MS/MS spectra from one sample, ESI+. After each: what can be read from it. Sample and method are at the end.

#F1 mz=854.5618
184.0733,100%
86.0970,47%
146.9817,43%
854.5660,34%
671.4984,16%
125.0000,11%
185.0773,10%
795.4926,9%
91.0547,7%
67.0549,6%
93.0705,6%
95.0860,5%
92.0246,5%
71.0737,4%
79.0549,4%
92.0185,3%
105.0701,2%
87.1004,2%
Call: Fragments with one fitting formula: 95.0860 C7H11+, 93.0705 C7H9+, 91.0547 C7H7+, 86.0970 C5H12N+, 67.0549 C5H7+. Elutes at 750 s.

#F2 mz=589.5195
589.5179,100% "C38H69O4+ (precursor)"
81.0705,44% "C6H9+"
95.0862,37% "C7H11+"
67.0551,33% "C5H7+"
57.0707,19% "C4H9+"
195.0361,11%
71.0860,10% "C5H11+"
109.1011,10% "C8H13+"
93.0704,9% "C7H9+"
315.2894,7% "C19H39O3+"
108.8544,6%
59.0611,6%
519.5970,6%
85.1015,6% "C6H13+"
83.0861,6% "C6H11+"
69.0705,6% "C5H9+"
173.2215,6%
97.1018,6% "C7H13+"
287.7530,6%
455.5420,5%
91.0653,5%
88.9284,5%
219.0545,5%
79.0544,4% "C6H7+"
Call: Likely formula C38H70O5 ([M+H-H2O]+, ion C38H69O4+). Estimated probability 0.86. Elutes at 764 s.

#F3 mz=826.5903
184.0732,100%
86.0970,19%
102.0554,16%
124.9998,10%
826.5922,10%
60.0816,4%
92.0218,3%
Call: Fragments with one fitting formula: 102.0554 C4H8NO2+, 86.0970 C5H12N+. Elutes at 809 s.

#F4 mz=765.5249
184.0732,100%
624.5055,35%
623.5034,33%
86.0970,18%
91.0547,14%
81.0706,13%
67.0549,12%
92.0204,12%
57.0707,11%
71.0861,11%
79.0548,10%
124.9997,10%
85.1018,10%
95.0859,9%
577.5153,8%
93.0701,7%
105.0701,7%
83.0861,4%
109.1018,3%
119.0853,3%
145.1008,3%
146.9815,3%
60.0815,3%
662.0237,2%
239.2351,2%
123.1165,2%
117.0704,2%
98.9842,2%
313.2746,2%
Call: Ion formula C43H75NO8P+; adduct and structure open. Class: Glycerophospholipids. What was isolated is the M+1 isotope of that ion. Estimated probability 0.95. Elutes at 834 s.

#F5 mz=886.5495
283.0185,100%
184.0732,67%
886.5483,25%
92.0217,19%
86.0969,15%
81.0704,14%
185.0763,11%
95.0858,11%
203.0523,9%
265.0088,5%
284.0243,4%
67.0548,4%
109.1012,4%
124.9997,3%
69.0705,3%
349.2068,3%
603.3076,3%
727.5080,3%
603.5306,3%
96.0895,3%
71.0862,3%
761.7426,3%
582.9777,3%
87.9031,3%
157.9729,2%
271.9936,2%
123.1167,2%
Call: Fragments with one fitting formula: 95.0858 C7H11+, 86.0969 C5H12N+, 81.0704 C6H9+. Elutes at 841 s.

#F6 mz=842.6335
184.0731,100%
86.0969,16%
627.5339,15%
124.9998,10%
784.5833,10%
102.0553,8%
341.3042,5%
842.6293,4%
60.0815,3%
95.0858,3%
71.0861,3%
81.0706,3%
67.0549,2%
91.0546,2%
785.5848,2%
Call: Fragments with one fitting formula: 102.0553 C4H8NO2+, 86.0969 C5H12N+. Elutes at 855 s.

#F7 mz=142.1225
142.1225,100% "C8H16NO+ (precursor)"
84.0813,97% "C5H10N+"
58.0659,54% "C3H8N+"
71.0610,6%
92.0237,6%
60.0450,5% "C2H6NO+"
83.0497,4% "C5H7O+"
72.0448,4%
57.0706,4%
Call: Likely formula C8H15NO ([M+H]+, ion C8H16NO+). Estimated probability 0.72. Elutes at 868 s.

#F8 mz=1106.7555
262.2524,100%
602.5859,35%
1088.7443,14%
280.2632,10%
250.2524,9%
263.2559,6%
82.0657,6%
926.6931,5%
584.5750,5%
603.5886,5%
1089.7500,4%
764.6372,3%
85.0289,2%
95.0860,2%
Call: Ion formula C58H108NO18+; adduct and structure open. Elutes at 913 s.

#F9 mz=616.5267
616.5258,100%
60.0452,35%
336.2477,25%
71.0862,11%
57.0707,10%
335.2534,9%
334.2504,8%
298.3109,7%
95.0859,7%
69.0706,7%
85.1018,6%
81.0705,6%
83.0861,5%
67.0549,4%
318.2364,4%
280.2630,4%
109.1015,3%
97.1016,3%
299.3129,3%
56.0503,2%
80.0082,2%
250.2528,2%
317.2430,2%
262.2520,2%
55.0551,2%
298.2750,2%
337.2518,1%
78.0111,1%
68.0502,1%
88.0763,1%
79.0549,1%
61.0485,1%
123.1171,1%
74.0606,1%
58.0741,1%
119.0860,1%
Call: Fragments with one fitting formula: 109.1015 C8H13+, 97.1016 C7H13+, 95.0859 C7H11+, 85.1018 C6H13+, 83.0861 C6H11+, 81.0705 C6H9+, 71.0862 C5H11+, 69.0706 C5H9+, 67.0549 C5H7+. Elutes at 936 s.

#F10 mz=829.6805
184.0732,100% "C5H15NO4P+"
86.0970,18% "C5H12N+"
124.9999,10% "C2H6O4P+"
185.0768,6%
60.0452,5% "C2H6NO+"
666.6402,4% "C42H84NO4+"
829.6715,4%
195.0360,4%
60.0816,3%
116.9682,3%
667.6436,3%
282.2793,2%
300.2900,2%
264.2682,2%
648.6281,2%
Call: Ion formula probably C47H94N2O7P+. Estimated probability 0.64. Elutes at 945 s.

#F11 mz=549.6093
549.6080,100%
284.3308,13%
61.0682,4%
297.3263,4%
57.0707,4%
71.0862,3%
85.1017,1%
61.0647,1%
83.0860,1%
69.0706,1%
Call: Fragments with one fitting formula: 85.1017 C6H13+, 83.0860 C6H11+, 71.0862 C5H11+, 61.0647 C3H9O+. Elutes at 946 s.

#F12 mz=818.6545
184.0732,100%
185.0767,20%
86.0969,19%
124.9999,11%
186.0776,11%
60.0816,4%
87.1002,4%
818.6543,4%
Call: Probably PC 38:1, C46H90NO8P, as [M+H]+. What was isolated is the M+2 isotope of that ion. Estimated probability 0.76. Elutes at 954 s.

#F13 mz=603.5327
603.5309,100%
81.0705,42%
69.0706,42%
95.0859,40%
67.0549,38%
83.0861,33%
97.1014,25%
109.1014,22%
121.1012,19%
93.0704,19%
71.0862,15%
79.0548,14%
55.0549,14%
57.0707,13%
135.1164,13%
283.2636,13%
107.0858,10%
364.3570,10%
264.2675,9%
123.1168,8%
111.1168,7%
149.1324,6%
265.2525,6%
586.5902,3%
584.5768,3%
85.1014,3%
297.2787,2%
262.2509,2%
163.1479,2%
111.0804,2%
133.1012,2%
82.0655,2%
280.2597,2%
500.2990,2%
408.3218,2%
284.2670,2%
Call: Ranked ion formulas (unconfirmed): C39H71O4+ 0.38. Fragments with one fitting formula: 149.1324 C11H17+, 123.1168 C9H15+, 121.1012 C9H13+, 111.1168 C8H15+, 109.1014 C8H13+, 107.0858 C8H11+, 97.1014 C7H13+, 95.0859 C7H11+, 93.0704 C7H9+, 85.1014 C6H13+, 83.0861 C6H11+, 81.0705 C6H9+, 79.0548 C6H7+, 71.0862 C5H11+, 69.0706 C5H9+, 67.0549 C5H7+, 55.0549 C4H7+. Elutes at 962 s.

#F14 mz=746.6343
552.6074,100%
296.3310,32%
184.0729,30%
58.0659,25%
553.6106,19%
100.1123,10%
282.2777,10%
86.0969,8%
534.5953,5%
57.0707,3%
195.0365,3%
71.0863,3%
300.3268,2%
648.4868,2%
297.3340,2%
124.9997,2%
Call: Fragments with one fitting formula: 100.1123 C6H14N+, 86.0969 C5H12N+, 58.0659 C3H8N+. Elutes at 979 s.

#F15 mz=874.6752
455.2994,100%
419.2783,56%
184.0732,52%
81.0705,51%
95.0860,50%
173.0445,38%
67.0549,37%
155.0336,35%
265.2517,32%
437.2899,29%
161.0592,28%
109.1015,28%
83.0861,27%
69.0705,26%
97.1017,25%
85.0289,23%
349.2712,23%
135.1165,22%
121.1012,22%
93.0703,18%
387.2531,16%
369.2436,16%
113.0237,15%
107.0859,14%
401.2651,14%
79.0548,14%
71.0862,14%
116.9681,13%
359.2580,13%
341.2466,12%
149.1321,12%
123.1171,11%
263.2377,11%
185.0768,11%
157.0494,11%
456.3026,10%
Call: Fragments with one fitting formula: 123.1171 C9H15+, 121.1012 C9H13+, 113.0237 C5H5O3+, 109.1015 C8H13+, 107.0859 C8H11+, 97.1017 C7H13+, 95.0860 C7H11+, 93.0703 C7H9+, 85.0289 C4H5O2+, 83.0861 C6H11+, 81.0705 C6H9+, 79.0548 C6H7+, 71.0862 C5H11+, 69.0705 C5H9+, 67.0549 C5H7+. Elutes at 998 s.

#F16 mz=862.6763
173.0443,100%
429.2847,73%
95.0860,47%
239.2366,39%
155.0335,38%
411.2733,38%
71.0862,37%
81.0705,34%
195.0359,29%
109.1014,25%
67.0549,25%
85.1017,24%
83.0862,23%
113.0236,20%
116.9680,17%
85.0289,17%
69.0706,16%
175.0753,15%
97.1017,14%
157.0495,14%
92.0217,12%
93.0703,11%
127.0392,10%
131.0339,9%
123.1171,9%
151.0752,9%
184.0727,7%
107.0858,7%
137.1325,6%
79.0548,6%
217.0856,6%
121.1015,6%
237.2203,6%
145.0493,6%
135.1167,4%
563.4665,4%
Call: Fragments with one fitting formula: 137.1325 C10H17+, 127.0392 C6H7O3+, 123.1171 C9H15+, 121.1015 C9H13+, 113.0236 C5H5O3+, 109.1014 C8H13+, 107.0858 C8H11+, 97.1017 C7H13+, 95.0860 C7H11+, 93.0703 C7H9+, 85.1017 C6H13+, 85.0289 C4H5O2+, 83.0862 C6H11+, 81.0705 C6H9+, 79.0548 C6H7+, 71.0862 C5H11+, 69.0706 C5H9+, 67.0549 C5H7+. Elutes at 1016 s.

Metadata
Sample origin: Homo sapiens
Acquired on: Q-Exactive MS
Study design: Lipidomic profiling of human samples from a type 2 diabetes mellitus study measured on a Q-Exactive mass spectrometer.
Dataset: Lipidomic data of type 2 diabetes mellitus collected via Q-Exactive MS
